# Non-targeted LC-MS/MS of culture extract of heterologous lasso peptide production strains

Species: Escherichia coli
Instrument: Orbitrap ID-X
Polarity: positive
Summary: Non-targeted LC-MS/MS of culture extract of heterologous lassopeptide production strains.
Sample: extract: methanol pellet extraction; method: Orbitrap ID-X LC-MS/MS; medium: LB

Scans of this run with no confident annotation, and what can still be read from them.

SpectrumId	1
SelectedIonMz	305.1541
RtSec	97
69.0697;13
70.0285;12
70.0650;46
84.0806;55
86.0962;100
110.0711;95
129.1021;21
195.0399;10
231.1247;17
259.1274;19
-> By mass alone: 129.1021 C6H13N2O+, 110.0711 C5H8N3+, 86.0962 C5H12N+, 84.0806 C5H10N+, 70.0650 C4H8N+, 70.0285 C3H4NO+, 69.0697 C5H9+. Commonly read as 110.0711 (histidine immonium), 86.0962 (leucine or isoleucine immonium), 84.0806 (lysine or pipecolate immonium), though other structures fit.

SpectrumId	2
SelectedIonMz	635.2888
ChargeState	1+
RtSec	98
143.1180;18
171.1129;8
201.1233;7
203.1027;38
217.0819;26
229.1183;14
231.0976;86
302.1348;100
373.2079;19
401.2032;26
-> By mass alone: 171.1129 C8H15N2O2+, 143.1180 C7H15N2O+.

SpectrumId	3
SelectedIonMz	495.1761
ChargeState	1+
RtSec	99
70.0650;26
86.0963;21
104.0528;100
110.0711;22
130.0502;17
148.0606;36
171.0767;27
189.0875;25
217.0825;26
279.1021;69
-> Ion formula probably C18H31N4O10S+. Another ion of the same compound would help confirm this. Confidence 0.53.
Peaks:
217.0825 C8H13N2O5+
189.0875 C7H13N2O4+
171.0767 C7H11N2O3+
148.0606 C5H10NO4+
130.0502 C5H8NO3+
110.0711 C5H8N3+
104.0528 C4H10NS+
86.0963 C5H12N+
70.0650 C4H8N+

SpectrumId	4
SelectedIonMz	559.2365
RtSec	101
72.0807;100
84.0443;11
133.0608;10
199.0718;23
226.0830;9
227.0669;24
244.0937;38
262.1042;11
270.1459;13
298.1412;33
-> By mass alone: 84.0443 C4H6NO+, 72.0807 C4H10N+.

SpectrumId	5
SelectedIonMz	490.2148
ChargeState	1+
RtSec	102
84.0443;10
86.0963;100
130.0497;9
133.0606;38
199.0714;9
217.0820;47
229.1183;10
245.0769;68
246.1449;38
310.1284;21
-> Reads as magnesium adduct ion (MgC18H34N4O10+). Confidence 0.54.

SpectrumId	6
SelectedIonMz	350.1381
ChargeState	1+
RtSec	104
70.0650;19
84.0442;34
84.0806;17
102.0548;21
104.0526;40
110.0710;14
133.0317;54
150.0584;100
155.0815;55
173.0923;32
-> Tentatively Glu-Ala-Met, CSCCC(NC(=O)C(C)NC(=O)C(N)CCC(=O)O)C(=O)O or a related isomer (C13H23N3O6S, [M+H]+). Class: Polypeptides. Confidence 0.63.
Possible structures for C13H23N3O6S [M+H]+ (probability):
0.63 Glu-Ala-Met, CSCCC(NC(=O)C(C)NC(=O)C(N)CCC(=O)O)C(=O)O
0.37 something else
Peaks:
173.0923 C7H13N2O3+
155.0815 C7H11N2O2+
150.0584 C5H12NO2S+
133.0317 C5H9O2S+
110.0710 C5H8N3+
104.0526 C4H10NS+
102.0548 C4H8NO2+
84.0806 C5H10N+
84.0442 C4H6NO+
70.0650 C4H8N+

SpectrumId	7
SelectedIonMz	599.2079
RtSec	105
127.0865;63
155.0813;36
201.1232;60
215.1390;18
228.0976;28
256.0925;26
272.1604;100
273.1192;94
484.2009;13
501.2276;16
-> By mass alone: 155.0813 C7H11N2O2+, 127.0865 C6H11N2O+.

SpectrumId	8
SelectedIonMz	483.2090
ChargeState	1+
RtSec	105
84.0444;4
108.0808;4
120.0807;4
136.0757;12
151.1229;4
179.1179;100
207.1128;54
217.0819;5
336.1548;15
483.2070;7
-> Ranked ion formulas (unconfirmed): C21H31N4O9+ 0.34. By mass alone: 136.0757 C8H10NO+.

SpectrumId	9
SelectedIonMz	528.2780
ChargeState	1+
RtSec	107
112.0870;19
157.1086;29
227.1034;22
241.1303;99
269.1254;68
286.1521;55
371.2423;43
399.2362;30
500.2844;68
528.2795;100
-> Ion formula probably C22H38N7O8+. Confidence 0.53.
Peaks:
528.2795 C22H38N7O8+ (precursor)
500.2844 C21H38N7O7+
241.1303 C10H17N4O3+
157.1086 C6H13N4O+
112.0870 C5H10N3+

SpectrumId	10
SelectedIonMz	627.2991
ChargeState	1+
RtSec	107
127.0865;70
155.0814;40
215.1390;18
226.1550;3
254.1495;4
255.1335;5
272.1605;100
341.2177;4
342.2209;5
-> Ranked ion formulas (unconfirmed): C27H43N6O11+ 0.13. By mass alone: 155.0814 C7H11N2O2+, 127.0865 C6H11N2O+.

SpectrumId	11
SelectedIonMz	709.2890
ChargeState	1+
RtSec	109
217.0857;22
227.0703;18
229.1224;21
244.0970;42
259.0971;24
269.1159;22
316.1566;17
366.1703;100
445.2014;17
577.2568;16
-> No annotation.

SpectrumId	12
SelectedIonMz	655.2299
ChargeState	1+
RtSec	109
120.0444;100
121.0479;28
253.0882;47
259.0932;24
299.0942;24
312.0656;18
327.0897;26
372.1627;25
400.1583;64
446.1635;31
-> No annotation.

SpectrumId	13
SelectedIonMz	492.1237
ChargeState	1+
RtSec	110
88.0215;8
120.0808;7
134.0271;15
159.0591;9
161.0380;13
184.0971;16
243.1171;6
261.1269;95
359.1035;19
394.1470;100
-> Neutral losses: H3PO4 to 394.1470. By mass alone: 120.0808 C8H10N+.

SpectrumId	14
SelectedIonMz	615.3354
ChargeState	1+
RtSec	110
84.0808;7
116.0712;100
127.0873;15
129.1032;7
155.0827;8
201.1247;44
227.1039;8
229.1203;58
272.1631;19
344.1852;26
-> By mass alone: 127.0873 C6H11N2O+, 116.0712 C5H10NO2+, 84.0808 C5H10N+.

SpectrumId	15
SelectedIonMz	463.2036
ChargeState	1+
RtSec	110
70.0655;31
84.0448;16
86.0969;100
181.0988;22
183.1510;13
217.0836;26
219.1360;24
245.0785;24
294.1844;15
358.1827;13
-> By mass alone: 86.0969 C5H12N+, 84.0448 C4H6NO+, 70.0655 C4H8N+. Commonly read as 86.0969 (leucine or isoleucine immonium), 84.0448 (glutamate or glutamine fragment), 70.0655 (proline immonium), though other structures fit.

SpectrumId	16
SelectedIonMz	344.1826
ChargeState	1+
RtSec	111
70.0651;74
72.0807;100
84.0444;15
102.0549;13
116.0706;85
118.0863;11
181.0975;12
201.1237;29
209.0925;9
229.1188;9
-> Tentatively Glu-Val-Pro, CC(C)C(NC(=O)C(N)CCC(=O)O)C(=O)N1CCCC1C(=O)O or a related isomer (C15H25N3O6, [M+H]+). Class: Carboxylic acids and derivatives. Confidence 0.58.
Possible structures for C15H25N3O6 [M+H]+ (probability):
0.58 Glu-Val-Pro, CC(C)C(NC(=O)C(N)CCC(=O)O)C(=O)N1CCCC1C(=O)O
0.04 Val-Glu-Pro, CC(C)C(N)C(=O)NC(CCC(=O)O)C(=O)N1CCCC1C(=O)O
0.04 Pro-Glu-Val, CC(C)C(NC(=O)C(CCC(=O)O)NC(=O)C1CCCN1)C(=O)O
0.34 something else
Peaks:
229.1188 C10H17N2O4+
209.0925 C10H13N2O3+
201.1237 C9H17N2O3+
181.0975 C9H13N2O2+
118.0863 C5H12NO2+
116.0706 C5H10NO2+
102.0549 C4H8NO2+
84.0444 C4H6NO+
72.0807 C4H10N+
70.0651 C4H8N+

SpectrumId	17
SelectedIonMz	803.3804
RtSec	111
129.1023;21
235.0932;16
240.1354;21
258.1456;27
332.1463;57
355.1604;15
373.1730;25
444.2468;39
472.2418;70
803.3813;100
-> Ion formula probably C33H55N8O15+. Confidence 0.56.
Possible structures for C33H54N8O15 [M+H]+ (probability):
0.12 CC(C)C(NC(=O)C(CC(=O)O)NC(=O)C(CCC(=O)O)NC(=O)C(N)CCCCN)C(=O)N1CCCC1C(=O)NC(CO)C(=O)NC(CCC(=O)O)C(=O)O (in silico)
0.88 something else
Peaks:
803.3813 C33H55N8O15+ (precursor)
240.1354 C13H20O4+•
129.1023 C6H13N2O+

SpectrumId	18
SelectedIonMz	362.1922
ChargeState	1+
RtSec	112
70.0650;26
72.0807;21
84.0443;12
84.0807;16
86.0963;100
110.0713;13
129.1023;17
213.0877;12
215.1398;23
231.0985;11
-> Tentatively Ile-Glu-Thr, CCC(C)C(N)C(=O)NC(CCC(=O)O)C(=O)NC(C(=O)O)C(C)O or a related isomer (C15H27N3O7, [M+H]+). Confidence 0.52.
Possible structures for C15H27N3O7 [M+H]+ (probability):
0.42 Ile-Glu-Thr, CCC(C)C(N)C(=O)NC(CCC(=O)O)C(=O)NC(C(=O)O)C(C)O
0.07 Leu-Glu-Thr, CC(C)CC(N)C(=O)NC(CCC(=O)O)C(=O)NC(C(=O)O)C(C)O
0.51 something else
Peaks:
215.1398 C10H19N2O3+
213.0877 C9H13N2O4+
129.1023 C6H13N2O+
110.0713 C5H8N3+
86.0963 C5H12N+
84.0807 C5H10N+
84.0443 C4H6NO+
72.0807 C4H10N+
70.0650 C4H8N+

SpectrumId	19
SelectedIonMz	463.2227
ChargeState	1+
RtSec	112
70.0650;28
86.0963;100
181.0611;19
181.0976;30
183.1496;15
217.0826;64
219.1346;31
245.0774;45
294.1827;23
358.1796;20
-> Likely formula C19H34N4O7S ([M+H]+, ion C19H35N4O7S+). Class: Polypeptides. A better scan would help confirm this. Confidence 0.92.
Possible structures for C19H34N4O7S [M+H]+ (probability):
0.15 CCC(C)C(NC(=O)C1CCCN1C(=O)C(N)CCS(C)=O)C(=O)NC(CO)C(=O)O (in silico)
0.85 something else
Peaks:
358.1796 C16H28N3O4S+
245.0774 C9H13N2O6+
219.1346 C9H19N2O4+
217.0826 C8H13N2O5+
183.1496 C10H19N2O+
181.0976 C9H13N2O2+
181.0611 C8H9N2O3+
86.0963 C5H12N+
70.0650 C4H8N+

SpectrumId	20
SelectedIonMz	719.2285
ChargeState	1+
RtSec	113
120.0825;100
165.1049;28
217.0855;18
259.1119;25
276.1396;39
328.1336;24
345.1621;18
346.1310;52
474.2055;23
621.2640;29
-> The ion is C27H40N6O15P+. Class: Polypeptides. Confidence 0.99.
Peaks:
259.1119 C19H15O+

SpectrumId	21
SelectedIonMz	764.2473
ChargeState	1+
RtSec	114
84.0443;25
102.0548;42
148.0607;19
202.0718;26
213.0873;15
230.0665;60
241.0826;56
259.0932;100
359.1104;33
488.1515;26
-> By mass alone: 102.0548 C4H8NO2+, 84.0443 C4H6NO+. Commonly read as 84.0443 (glutamate or glutamine fragment), though other structures fit.

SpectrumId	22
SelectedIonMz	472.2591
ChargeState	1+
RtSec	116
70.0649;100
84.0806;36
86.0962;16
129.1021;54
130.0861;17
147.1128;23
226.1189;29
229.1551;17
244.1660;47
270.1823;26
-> Likely formula C21H37N5O5S ([M+H]+, ion C21H38N5O5S+). Class: Polypeptides. Confidence 0.85.
Peaks:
244.1660 C11H22N3O3+
229.1551 C11H21N2O3+
226.1189 C10H16N3O3+
147.1128 C6H15N2O2+
130.0861 C6H12NO2+
129.1021 C6H13N2O+
86.0962 C5H12N+
84.0806 C5H10N+
70.0649 C4H8N+

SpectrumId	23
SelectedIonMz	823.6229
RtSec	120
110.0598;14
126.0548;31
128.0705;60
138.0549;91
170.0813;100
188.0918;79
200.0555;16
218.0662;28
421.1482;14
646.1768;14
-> By mass alone: 170.0813 C8H12NO3+, 138.0549 C7H8NO2+, 128.0705 C6H10NO2+, 126.0548 C6H8NO2+, 110.0598 C6H8NO+.

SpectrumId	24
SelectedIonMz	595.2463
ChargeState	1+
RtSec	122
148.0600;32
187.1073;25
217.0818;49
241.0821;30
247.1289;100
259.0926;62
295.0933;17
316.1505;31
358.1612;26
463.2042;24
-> Ranked ion formulas (unconfirmed): C23H39N4O14+ 0.48. Neutral losses: C5H8O4 to 463.2042.

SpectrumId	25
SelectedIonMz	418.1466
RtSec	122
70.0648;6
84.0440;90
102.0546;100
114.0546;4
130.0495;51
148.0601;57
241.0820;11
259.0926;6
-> Likely formula C16H23N3O10 ([M+H]+, ion C16H24N3O10+). Confidence 0.80.
Peaks:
259.0926 C10H15N2O6+
241.0820 C10H13N2O5+
148.0601 C5H10NO4+
130.0495 C5H8NO3+
114.0546 C5H8NO2+
102.0546 C4H8NO2+
84.0440 C4H6NO+
70.0648 C4H8N+

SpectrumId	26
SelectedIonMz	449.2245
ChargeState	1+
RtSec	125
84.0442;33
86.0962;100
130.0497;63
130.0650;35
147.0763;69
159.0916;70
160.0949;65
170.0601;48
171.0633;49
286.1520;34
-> Ranked ion formulas (unconfirmed): C18H33N4O9+ 0.18. By mass alone: 159.0916 C10H11N2+, 147.0763 C5H11N2O3+, 130.0650 C9H8N+, 130.0497 C5H8NO3+, 86.0962 C5H12N+, 84.0442 C4H6NO+. Commonly read as 159.0916 (tryptophan immonium), 130.0650 (indole methylene), 86.0962 (leucine or isoleucine immonium), though other structures fit.

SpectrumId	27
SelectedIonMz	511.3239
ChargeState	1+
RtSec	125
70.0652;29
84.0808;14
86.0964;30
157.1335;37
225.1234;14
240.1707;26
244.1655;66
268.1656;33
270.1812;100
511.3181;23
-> Ion formula probably C24H43N6O6+. Confidence 0.60.
Peaks:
511.3181 C24H43N6O6+ (precursor)
270.1812 C13H24N3O3+
268.1656 C13H22N3O3+
244.1655 C11H22N3O3+
240.1707 C12H22N3O2+
225.1234 C11H17N2O3+
157.1335 C8H17N2O+
86.0964 C5H12N+
84.0808 C5H10N+
70.0652 C4H8N+

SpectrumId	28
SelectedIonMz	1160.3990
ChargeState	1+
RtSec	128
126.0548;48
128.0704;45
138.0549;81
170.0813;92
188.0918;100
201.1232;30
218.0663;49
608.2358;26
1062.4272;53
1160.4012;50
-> By mass alone: 170.0813 C8H12NO3+, 138.0549 C7H8NO2+, 128.0704 C6H10NO2+, 126.0548 C6H8NO2+.

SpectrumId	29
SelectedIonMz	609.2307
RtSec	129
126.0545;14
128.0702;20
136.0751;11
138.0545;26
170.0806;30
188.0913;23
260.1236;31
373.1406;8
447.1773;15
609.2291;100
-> Neutral losses: C6H10O5 to 447.1773.

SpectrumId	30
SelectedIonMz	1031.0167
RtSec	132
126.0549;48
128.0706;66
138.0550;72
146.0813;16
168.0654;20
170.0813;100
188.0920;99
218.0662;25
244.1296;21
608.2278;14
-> By mass alone: 170.0813 C8H12NO3+, 168.0654 C8H10NO3+, 146.0813 C6H12NO3+, 138.0550 C7H8NO2+, 128.0706 C6H10NO2+, 126.0549 C6H8NO2+.
